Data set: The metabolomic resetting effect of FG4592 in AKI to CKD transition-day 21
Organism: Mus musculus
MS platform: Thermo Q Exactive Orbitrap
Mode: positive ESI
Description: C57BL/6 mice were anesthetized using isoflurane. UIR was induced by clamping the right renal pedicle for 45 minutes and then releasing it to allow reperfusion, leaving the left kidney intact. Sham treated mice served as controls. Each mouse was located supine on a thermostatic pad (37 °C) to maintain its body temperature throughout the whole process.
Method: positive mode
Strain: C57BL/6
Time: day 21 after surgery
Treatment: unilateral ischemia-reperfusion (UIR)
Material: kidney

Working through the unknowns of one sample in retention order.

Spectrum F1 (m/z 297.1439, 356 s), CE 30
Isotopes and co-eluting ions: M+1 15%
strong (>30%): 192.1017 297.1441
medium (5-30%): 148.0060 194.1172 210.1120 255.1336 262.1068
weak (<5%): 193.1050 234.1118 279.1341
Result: Tentative composition C14H21N2O5+. Another ion of the same compound would help confirm this. Estimated probability 0.89.
Peaks:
  192.1017 = C11H14NO2+
  194.1172 = C11H16NO2+
  210.1120 = C11H16NO3+ (loss of C3H5NO2)
  255.1336 = C12H19N2O4+ (loss of C2H2O)
  279.1341 = C14H19N2O4+ (loss of H2O)
  297.1441 = C14H21N2O5+ precursor

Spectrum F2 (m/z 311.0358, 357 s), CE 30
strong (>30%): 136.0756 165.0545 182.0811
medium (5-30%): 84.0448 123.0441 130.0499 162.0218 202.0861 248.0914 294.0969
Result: Low-mass fragments fit 123.0441 C7H7O2+, 84.0448 C4H6NO+. Often a marker: 84.0448 (glutamate or glutamine fragment); isomers are possible. Tentative formulas, best first: C9H15N2O6S2+ 0.28; C11H12N4O3PS+ 0.09. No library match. The spectrum may be mixed.

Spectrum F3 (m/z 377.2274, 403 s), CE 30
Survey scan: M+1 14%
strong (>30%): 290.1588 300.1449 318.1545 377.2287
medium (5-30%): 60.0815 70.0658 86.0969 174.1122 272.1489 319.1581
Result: Neutral losses: C3H9N to 318.1545. Low-mass fragments fit 86.0969 C5H12N+, 70.0658 C4H8N+. Often a marker: 70.0658 (proline immonium); isomers are possible. Formula: undetermined. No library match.

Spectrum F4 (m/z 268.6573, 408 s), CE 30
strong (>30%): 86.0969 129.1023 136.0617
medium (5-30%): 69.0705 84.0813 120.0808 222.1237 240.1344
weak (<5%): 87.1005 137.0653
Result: Formula: undetermined. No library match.

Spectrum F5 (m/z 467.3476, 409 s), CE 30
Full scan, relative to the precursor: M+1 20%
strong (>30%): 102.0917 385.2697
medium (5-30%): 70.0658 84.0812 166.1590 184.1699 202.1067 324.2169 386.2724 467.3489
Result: Tentative formulas, best first: C26H47N2O5+ 0.69. If C26H47N2O5+: main product ions: 385.2697 C20H37N2O5+, 324.2169 C18H30NO4+, 184.1699 C11H22NO+, 166.1590 C11H20N+, 102.0917 C5H12NO+, 84.0812 C5H10N+, 70.0658 C4H8N+. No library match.

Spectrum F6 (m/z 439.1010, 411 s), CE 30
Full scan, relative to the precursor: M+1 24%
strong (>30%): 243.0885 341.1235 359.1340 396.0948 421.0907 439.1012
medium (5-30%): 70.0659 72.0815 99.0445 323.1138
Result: Likely formula C17H19N4O8P ([M+H]+, ion C17H20N4O8P+). Likely class: Pteridines and derivatives. Estimated probability 0.91.
Peaks:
  70.0659 = C4H8N+
  72.0815 = C4H10N+
  99.0445 = C5H7O2+
  243.0885 = C12H11N4O2+
  421.0907 = C17H18N4O7P+ (loss of H2O)
  439.1012 = C17H20N4O8P+ precursor
Possible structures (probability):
  Cc1cc2nc3c(O)nc(=O)nc-3n(CC(O)C(O)C3COP(=O)(O)O3)c2cc1C as [M+H]+ 0.17
  flavin mononucleotide, Cc1cc2nc3c(O)nc(=O)nc-3n(CC(O)C(O)C(O)COP(=O)(O)O)c2cc1C as [M+H-H2O]+ 0.04
  something else 0.79

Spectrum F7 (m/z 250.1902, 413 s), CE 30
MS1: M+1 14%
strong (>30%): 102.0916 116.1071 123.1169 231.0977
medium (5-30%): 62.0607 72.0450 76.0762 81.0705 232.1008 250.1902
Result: Low-mass fragments fit 123.1169 C9H15+, 116.1071 C6H14NO+, 102.0916 C5H12NO+, 81.0705 C6H9+, 76.0762 C3H10NO+, 72.0450 C3H6NO+, 62.0607 C2H8NO+. Tentative formulas, best first: C14H24N3O+ 0.23. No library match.

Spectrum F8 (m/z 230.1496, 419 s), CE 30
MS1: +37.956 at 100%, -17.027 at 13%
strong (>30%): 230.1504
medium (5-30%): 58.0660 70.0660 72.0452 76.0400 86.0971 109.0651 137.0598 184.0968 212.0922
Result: Low-mass fragments fit 109.0651 C7H9O+, 86.0971 C5H12N+, 76.0400 C2H6NO2+. Often a marker: 86.0971 (leucine or isoleucine immonium); isomers are possible. Formula: undetermined. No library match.

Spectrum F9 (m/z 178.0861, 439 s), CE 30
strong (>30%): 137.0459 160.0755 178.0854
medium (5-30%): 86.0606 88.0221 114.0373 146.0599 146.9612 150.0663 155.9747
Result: Tentatively 5-Hydroxytryptophol, OCCc1c[nH]c2ccc(O)cc12 or a related isomer (C10H11NO2, [M+H]+). The spectrum may be mixed.

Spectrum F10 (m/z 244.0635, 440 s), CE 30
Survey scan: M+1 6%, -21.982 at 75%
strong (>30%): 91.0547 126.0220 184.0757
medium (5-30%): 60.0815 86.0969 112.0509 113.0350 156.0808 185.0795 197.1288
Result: Low-mass fragments fit 156.0808 C11H10N+, 91.0547 C7H7+, 86.0969 C5H12N+. Often a marker: 91.0547 (benzyl or tropylium); isomers are possible. Formula: undetermined. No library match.

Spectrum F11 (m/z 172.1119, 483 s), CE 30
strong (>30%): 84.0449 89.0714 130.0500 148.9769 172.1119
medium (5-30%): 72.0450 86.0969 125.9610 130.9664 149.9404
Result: Tentative composition C12H14N+. The call may need more than this one scan. Much of the strong signal is not assigned to this ion. The spectrum may be mixed.

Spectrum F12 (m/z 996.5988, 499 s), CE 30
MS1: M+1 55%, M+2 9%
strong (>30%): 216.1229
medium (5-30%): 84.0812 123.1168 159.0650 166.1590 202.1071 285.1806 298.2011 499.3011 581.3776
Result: Low-mass fragments fit 166.1590 C11H20N+, 123.1168 C9H15+, 84.0812 C5H10N+. Often a marker: 84.0812 (lysine or pipecolate immonium); isomers are possible. Formula: undetermined. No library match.

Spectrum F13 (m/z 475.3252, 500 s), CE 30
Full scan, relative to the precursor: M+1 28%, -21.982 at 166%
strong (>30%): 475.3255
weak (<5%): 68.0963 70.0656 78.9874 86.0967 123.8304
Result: Ion formula C24H44N4NaO4+; adduct and structure open. Another ion of the same compound would help confirm this.

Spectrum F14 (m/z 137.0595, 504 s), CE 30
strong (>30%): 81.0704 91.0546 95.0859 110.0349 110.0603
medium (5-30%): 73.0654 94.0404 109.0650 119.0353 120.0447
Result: Likely formula C8H8O2 ([M+H]+, ion C8H9O2+). Estimated probability 0.79. The spectrum may be mixed.
Peaks:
  81.0704 = C6H9+ (loss of C2O2)
  91.0546 = C7H7+ (loss of CH2O2)
  109.0650 = C7H9O+ (loss of CO)
Possible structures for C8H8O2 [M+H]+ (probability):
  Phenylacetic acid, O=C(O)Cc1ccccc1 0.36
  something else 0.64

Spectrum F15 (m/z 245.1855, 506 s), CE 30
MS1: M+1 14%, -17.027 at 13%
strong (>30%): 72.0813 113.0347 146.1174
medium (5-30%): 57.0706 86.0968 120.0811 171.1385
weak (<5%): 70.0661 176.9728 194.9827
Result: Likely formula C12H24N2O3 ([M+H]+, ion C12H25N2O3+). Likely class: Carboxylic acids and derivatives. Estimated probability 0.87.
Peaks:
  57.0706 = C4H9+
  72.0813 = C4H10N+
  86.0968 = C5H12N+
  113.0347 = C4H5N2O2+
  120.0811 = C8H10N+
  146.1174 = C7H16NO2+ (loss of C5H9NO)
  171.1385 = C10H19O2+ (loss of C2H6N2O)

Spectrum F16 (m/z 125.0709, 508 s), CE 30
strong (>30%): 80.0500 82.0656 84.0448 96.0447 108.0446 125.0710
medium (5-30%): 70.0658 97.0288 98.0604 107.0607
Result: Tentative composition C6H9N2O+. The call may need more than this one scan. Estimated probability 0.84. The spectrum may be mixed.
Peaks:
  70.0658 = C4H8N+ (loss of C2HNO)
  80.0500 = C5H6N+ (loss of CH3NO)
  82.0656 = C5H8N+ (loss of HNCO)
  84.0448 = C4H6NO+ (loss of C2H3N)
  96.0447 = C5H6NO+ (loss of CH3N)
  98.0604 = C5H8NO+ (loss of HCN)
  107.0607 = C6H7N2+ (loss of H2O)
  108.0446 = C6H6NO+ (loss of NH3)
  125.0710 = C6H9N2O+ precursor

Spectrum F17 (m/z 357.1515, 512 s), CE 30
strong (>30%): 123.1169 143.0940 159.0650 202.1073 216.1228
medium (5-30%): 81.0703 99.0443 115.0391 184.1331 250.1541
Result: Ion formula C15H26NaO8+; adduct and structure open. A better scan would help confirm this. Much of the strong signal is not assigned to this ion. The spectrum may be mixed.

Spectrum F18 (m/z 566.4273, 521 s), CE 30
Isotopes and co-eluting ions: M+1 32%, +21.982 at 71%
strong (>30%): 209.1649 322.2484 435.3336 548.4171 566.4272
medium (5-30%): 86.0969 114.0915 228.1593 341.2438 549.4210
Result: [M+H]+ of C30H55N5O5; best candidate, uncertain: O=C1CCCCCNC(=O)CCCCCNC(=O)CCCCCNC(=O)CCCCCNC(=O)CCCCCN1. Estimated probability 0.56.
Peaks:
  86.0969 = C5H12N+
  114.0915 = C6H12NO+
  209.1649 = C12H21N2O+
  228.1593 = C12H22NO3+
  322.2484 = C18H32N3O2+
  341.2438 = C18H33N2O4+
  435.3336 = C24H43N4O3+
  548.4171 = C30H54N5O4+ (loss of H2O)
  566.4272 = C30H56N5O5+ precursor
Possible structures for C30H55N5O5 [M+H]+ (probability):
  O=C1CCCCCNC(=O)CCCCCNC(=O)CCCCCNC(=O)CCCCCNC(=O)CCCCCN1 0.56
  something else 0.44

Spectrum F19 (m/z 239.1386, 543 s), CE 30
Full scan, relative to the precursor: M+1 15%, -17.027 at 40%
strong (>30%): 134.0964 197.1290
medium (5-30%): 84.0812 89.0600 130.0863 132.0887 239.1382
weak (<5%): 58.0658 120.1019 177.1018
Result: Tentative composition C12H19N2O3+. Estimated probability 0.72.
Peaks:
  58.0658 = C3H8N+
  84.0812 = C5H10N+
  120.1019 = C5H14NO2+
  130.0863 = C6H12NO2+
  134.0964 = C9H12N+
  177.1018 = C10H13N2O+ (loss of C2H6O2)
  197.1290 = C10H17N2O2+ (loss of C2H2O)
  239.1382 = C12H19N2O3+ precursor
Possible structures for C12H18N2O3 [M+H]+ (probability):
  CC(=O)NC(CCCCn1cccc1)C(=O)O (in silico) 0.17
  something else 0.83

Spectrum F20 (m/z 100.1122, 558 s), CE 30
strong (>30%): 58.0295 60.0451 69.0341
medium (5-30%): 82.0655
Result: Tentative composition C6H14N+. The spectrum may be mixed.

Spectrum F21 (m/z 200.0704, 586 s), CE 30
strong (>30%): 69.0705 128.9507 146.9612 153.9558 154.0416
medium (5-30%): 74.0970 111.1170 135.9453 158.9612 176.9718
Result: Low-mass fragments fit 74.0970 C4H12N+, 69.0705 C5H9+. Formula: undetermined. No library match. The spectrum may be mixed.

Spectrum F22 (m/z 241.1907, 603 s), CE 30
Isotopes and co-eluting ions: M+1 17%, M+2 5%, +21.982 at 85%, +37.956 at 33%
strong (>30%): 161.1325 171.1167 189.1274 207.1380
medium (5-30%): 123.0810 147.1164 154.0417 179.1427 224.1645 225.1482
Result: Tentative composition C13H25N2O2+. The call may need more than this one scan. Much of the strong signal is not assigned to this ion.

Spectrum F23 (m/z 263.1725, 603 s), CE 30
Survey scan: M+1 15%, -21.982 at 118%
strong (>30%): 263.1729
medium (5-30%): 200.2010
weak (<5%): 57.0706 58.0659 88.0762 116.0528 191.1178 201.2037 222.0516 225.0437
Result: Low-mass fragments fit 88.0762 C4H10NO+, 57.0706 C4H9+. Formula: undetermined. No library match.

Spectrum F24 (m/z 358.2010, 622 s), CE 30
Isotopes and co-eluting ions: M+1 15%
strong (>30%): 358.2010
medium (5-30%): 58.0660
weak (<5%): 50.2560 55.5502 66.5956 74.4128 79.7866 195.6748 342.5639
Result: Ion formula C21H28NO4+; adduct and structure open. A better scan would help confirm this.

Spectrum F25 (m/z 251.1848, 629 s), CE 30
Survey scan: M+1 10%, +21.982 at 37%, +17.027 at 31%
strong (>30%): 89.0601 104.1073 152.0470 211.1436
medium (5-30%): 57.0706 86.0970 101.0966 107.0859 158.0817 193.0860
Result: Low-mass fragments fit 107.0859 C8H11+, 104.1073 C5H14NO+, 101.0966 C6H13O+, 89.0601 C4H9O2+, 86.0970 C5H12N+. Often a marker: 104.1073 (choline), 89.0601 (polyethylene glycol unit); isomers are possible. Formula: undetermined. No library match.

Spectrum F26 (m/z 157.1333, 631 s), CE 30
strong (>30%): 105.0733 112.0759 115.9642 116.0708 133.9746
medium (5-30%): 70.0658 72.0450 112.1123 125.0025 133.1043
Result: Likely formula C8H16N2O ([M+H]+, ion C8H17N2O+). Much of the strong signal is not assigned to this ion. The spectrum may be mixed.

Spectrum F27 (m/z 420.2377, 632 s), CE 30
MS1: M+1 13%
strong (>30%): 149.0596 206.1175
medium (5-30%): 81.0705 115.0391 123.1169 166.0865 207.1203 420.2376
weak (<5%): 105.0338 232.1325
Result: Tentative formulas, best first: C23H34NO6+ 0.82. If C23H34NO6+: main product ions: 206.1175 C12H16NO2+, 166.0865 C9H12NO2+, 149.0596 C9H9O2+, 123.1169 C9H15+, 115.0391 C5H7O3+, 105.0338 C7H5O+, 81.0705 C6H9+. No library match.

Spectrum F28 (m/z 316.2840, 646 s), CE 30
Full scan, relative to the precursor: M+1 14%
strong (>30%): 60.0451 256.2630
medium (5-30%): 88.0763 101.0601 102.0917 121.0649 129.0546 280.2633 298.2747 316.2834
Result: Likely formula C18H37NO3 ([M+H]+, ion C18H38NO3+). Estimated probability 0.78.
Peaks:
  60.0451 = C2H6NO+
  88.0763 = C4H10NO+
  101.0601 = C5H9O2+
  102.0917 = C5H12NO+
  121.0649 = C8H9O+
  129.0546 = C6H9O3+
  256.2630 = C16H34NO+ (loss of C2H4O2)
  280.2633 = C18H34NO+ (loss of 2 H2O)
  298.2747 = C18H36NO2+ (loss of H2O)
  316.2834 = C18H38NO3+ precursor

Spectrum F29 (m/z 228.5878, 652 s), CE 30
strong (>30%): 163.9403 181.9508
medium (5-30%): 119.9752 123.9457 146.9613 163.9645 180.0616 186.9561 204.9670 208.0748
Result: Formula: undetermined. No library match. The spectrum may be mixed.

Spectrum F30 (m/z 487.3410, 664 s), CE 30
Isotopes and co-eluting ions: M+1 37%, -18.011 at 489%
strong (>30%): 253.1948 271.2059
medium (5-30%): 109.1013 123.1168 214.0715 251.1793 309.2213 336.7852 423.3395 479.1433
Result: Tentative composition C30H47O5+. Estimated probability 0.84.
Peaks:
  109.1013 = C8H13+
  123.1168 = C9H15+
  251.1793 = C19H23+
  253.1948 = C19H25+
  271.2059 = C19H27O+
  309.2213 = C22H29O+

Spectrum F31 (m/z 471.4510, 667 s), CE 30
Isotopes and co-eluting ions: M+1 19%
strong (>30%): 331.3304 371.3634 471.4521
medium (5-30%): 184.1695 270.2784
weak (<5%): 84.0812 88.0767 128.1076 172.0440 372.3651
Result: Likely formula C28H58N2O3 ([M+H]+, ion C28H59N2O3+). Estimated probability 0.73.
Peaks:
  84.0812 = C5H10N+
  88.0767 = C4H10NO+
  128.1076 = C7H14NO+
  184.1695 = C11H22NO+
  371.3634 = C22H47N2O2+
  471.4521 = C28H59N2O3+ precursor

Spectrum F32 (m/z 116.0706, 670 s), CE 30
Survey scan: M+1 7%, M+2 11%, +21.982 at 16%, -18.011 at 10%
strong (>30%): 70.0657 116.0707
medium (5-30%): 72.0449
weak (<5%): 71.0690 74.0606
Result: [M+H]+ of C5H9NO2, probably Proline, O=C(O)C1CCCN1. Estimated probability 0.79.
Peaks:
  70.0657 = C4H8N+ pyrrolinium (proline/pyrrolidine immonium)
  72.0449 = C3H6NO+ (loss of C2H4O)
  116.0707 = C5H10NO2+ precursor
Possible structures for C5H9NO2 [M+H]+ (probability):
  Proline, O=C(O)C1CCCN1 0.79
  something else 0.21

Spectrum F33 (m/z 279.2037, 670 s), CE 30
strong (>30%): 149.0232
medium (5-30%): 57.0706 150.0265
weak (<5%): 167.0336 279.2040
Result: Ion formula C14H28N2NaO2+; adduct and structure open. Another ion of the same compound would help confirm this. The spectrum may be mixed.

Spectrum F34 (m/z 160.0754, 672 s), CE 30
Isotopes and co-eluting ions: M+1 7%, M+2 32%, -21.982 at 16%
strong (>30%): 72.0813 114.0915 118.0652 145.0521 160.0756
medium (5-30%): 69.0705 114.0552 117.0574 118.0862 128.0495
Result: Tentative composition C10H10NO+.
